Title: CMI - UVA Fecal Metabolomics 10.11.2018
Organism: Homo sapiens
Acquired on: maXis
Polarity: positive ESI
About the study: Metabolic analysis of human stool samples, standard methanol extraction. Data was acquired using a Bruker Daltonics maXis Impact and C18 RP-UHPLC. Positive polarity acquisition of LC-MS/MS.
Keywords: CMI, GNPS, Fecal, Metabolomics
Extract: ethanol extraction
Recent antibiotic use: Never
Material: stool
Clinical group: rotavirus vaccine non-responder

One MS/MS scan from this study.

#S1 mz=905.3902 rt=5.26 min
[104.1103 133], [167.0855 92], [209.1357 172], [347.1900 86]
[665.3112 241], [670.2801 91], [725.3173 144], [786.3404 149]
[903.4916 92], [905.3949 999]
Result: No formula scored well. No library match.
